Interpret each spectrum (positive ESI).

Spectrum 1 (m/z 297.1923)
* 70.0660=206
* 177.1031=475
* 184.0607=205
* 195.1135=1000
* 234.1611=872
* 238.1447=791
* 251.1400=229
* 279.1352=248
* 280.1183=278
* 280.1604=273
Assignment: Fragments with one fitting formula: 70.0660 C4H8N+. Possible markers: 70.0660 (proline immonium). Ranked ion formulas (unconfirmed): C14H25N4O3+ (65% of fragment height). Retention time: 7.8 min.

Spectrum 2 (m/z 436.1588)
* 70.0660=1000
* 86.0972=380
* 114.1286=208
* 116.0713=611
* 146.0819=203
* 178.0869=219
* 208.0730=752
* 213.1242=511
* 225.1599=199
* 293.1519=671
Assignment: Fragments with one fitting formula: 146.0819 C6H12NO3+, 116.0713 C5H10NO2+, 114.1286 C7H16N+, 86.0972 C5H12N+, 70.0660 C4H8N+. Possible markers: 86.0972 (leucine or isoleucine immonium), 70.0660 (proline immonium). Retention time: 7.9 min.

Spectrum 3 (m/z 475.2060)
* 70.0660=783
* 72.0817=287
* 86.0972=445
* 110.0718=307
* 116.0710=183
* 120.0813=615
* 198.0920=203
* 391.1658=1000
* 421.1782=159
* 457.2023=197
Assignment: Fragments with one fitting formula: 120.0813 C8H10N+, 116.0710 C5H10NO2+, 110.0718 C5H8N3+, 86.0972 C5H12N+, 72.0817 C4H10N+, 70.0660 C4H8N+. Possible markers: 120.0813 (phenylalanine immonium), 110.0718 (histidine immonium), 86.0972 (leucine or isoleucine immonium). Retention time: 8.0 min.

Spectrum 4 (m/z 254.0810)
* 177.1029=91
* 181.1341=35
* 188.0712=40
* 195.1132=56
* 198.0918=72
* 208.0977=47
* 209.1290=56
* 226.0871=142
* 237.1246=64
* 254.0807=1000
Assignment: Precursor loses CO to 226.0871. Retention time: 7.9 min.

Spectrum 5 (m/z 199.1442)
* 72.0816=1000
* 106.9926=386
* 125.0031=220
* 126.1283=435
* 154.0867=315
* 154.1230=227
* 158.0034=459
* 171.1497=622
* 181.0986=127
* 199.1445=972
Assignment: C10H19N2O2+; most likely C10H18N2O2 as [M+H]+. No structure assigned. Retention time: 8.0 min.
Annotated peaks: 199.1445 C10H19N2O2+ (precursor); 171.1497 C9H19N2O+ (CO lost); 154.1230 C9H16NO+ (CH3NO lost); 154.0867 C8H12NO2+ (C2H7N lost); 126.1283 C8H16N+ (C2H3NO2 lost); 72.0816 C4H10N+ (C6H9NO2 lost)
Ranked candidates for C10H18N2O2 [M+H]+: 3,6-Diisopropylpiperazine-2,5-dione, CC(C)C1NC(=O)C(C(C)C)NC1=O, p=0.51; something else, p=0.49

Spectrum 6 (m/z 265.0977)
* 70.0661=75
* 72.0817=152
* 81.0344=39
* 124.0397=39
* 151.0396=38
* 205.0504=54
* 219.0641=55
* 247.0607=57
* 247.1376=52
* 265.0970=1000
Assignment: Fragments with one fitting formula: 81.0344 C5H5O+, 72.0817 C4H10N+, 70.0661 C4H8N+. Possible markers: 70.0661 (proline immonium). Retention time: 7.9 min.

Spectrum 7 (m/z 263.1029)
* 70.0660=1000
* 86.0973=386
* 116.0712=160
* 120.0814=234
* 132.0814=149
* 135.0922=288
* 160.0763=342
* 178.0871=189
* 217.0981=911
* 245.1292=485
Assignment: Tentative composition C13H15N2O4+. Retention time: 7.8 min.
Annotated peaks: 217.0981 C12H13N2O2+ (CH2O2 lost); 178.0871 C10H12NO2+ (C3H3NO2 lost); 160.0763 C10H10NO+ (C3H5NO3 lost); 135.0922 C8H11N2+ (C5H4O4 lost); 132.0814 C9H10N+ (C4H5NO4 lost); 120.0814 C8H10N+ (C5H5NO4 lost); 116.0712 C5H10NO2+ (C8H5NO2 lost); 70.0660 C4H8N+ (C9H7NO4 lost)

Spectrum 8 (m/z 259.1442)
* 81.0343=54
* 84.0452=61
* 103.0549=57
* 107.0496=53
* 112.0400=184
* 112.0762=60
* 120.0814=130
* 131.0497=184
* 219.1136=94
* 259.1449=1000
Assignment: Tentative composition C15H19N2O2+. Possibly formed in the source. Retention time: 7.8 min.
Annotated peaks: 259.1449 C15H19N2O2+ (precursor); 219.1136 C12H15N2O2+ (C3H4 lost); 131.0497 C9H7O+ (C6H12N2O lost); 120.0814 C8H10N+ (C7H9NO2 lost); 112.0762 C6H10NO+ (C9H9NO lost); 112.0400 C5H6NO2+ (C10H13N lost); 107.0496 C7H7O+ (C8H12N2O lost); 103.0549 C8H7+ (C7H12N2O2 lost); 84.0452 C4H6NO+ (C11H13NO lost); 81.0343 C5H5O+ (C10H14N2O lost)

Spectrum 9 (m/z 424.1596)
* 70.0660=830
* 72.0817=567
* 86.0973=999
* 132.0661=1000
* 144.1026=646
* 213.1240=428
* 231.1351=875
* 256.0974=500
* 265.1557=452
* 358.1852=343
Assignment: Fragments with one fitting formula: 144.1026 C7H14NO2+, 132.0661 C5H10NO3+, 86.0973 C5H12N+, 72.0817 C4H10N+, 70.0660 C4H8N+. Possible markers: 86.0973 (leucine or isoleucine immonium), 70.0660 (proline immonium). Retention time: 7.8 min.

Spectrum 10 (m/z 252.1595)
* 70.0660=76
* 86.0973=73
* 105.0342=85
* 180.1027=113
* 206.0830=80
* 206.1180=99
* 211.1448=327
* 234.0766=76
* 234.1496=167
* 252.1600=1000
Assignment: Tentative composition C14H22NO3+. Retention time: 7.9 min.
Annotated peaks: 252.1600 C14H22NO3+ (precursor); 234.1496 C14H20NO2+ (H2O lost); 206.1180 C12H16NO2+ (C2H6O lost); 180.1027 C10H14NO2+ (C4H8O lost); 105.0342 C7H5O+ (C7H17NO2 lost); 86.0973 C5H12N+ (C9H10O3 lost); 70.0660 C4H8N+ (C10H14O3 lost)

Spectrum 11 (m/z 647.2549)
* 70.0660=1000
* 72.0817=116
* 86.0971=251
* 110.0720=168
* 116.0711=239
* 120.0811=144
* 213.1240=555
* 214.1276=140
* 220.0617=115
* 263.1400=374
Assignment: Fragments with one fitting formula: 120.0811 C8H10N+, 116.0711 C5H10NO2+, 110.0720 C5H8N3+, 86.0971 C5H12N+, 72.0817 C4H10N+, 70.0660 C4H8N+. Possible markers: 110.0720 (histidine immonium), 86.0971 (leucine or isoleucine immonium), 70.0660 (proline immonium). Retention time: 8.0 min.

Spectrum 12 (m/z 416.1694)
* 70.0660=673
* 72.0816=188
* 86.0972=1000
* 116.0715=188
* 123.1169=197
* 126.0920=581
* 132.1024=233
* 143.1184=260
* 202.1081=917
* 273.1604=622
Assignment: Fragments with one fitting formula: 143.1184 C7H15N2O+, 132.1024 C6H14NO2+, 126.0920 C7H12NO+, 123.1169 C9H15+, 116.0715 C5H10NO2+, 86.0972 C5H12N+, 72.0816 C4H10N+, 70.0660 C4H8N+. Possible markers: 86.0972 (leucine or isoleucine immonium), 70.0660 (proline immonium). Retention time: 7.8 min.

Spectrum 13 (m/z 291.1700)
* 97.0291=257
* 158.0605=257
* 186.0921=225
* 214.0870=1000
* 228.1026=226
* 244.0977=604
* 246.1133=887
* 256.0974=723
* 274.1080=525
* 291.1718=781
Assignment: C16H23N2O3+; most likely C16H22N2O3 as [M+H]+. No structure assigned. Retention time: 7.8 min.
Annotated peaks: 291.1718 C16H23N2O3+ (precursor); 246.1133 C14H16NO3+ (C2H7N lost); 228.1026 C14H14NO2+ (C2H9NO lost); 214.0870 C13H12NO2+ (C3H11NO lost); 186.0921 C12H12NO+ (C4H11NO2 lost); 158.0605 C10H8NO+ (C6H15NO2 lost); 97.0291 C5H5O2+ (C11H18N2O lost)
Ranked candidates for C16H22N2O3 [M+H]+: Procaterol, CCC(NC(C)C)C(O)c1ccc(O)c2nc(O)ccc12, p=0.20; something else, p=0.80

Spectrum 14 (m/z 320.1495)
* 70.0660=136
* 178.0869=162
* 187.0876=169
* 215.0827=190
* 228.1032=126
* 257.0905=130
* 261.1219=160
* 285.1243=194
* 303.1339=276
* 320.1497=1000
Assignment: Tentative composition C17H22NO5+. The call may need more than this one scan. Retention time: 7.9 min.

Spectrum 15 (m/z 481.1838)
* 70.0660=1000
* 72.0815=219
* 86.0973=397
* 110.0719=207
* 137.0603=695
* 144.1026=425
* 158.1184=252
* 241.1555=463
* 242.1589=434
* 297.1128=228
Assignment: Fragments with one fitting formula: 158.1184 C8H16NO2+, 144.1026 C7H14NO2+, 110.0719 C5H8N3+, 86.0973 C5H12N+, 72.0815 C4H10N+, 70.0660 C4H8N+. Possible markers: 110.0719 (histidine immonium), 86.0973 (leucine or isoleucine immonium), 70.0660 (proline immonium). Retention time: 7.8 min.

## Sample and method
Source given for the study: cereal vinegar sediment (food)
Instrument: Q Exactive HF-X
Preparation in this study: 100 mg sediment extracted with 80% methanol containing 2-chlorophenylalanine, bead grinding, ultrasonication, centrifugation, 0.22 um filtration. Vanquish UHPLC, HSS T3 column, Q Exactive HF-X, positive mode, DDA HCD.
Material: cereal vinegar sediment
Extract: 80% methanol
Method: positive mode, HSS T3, Q Exactive HF-X
Project: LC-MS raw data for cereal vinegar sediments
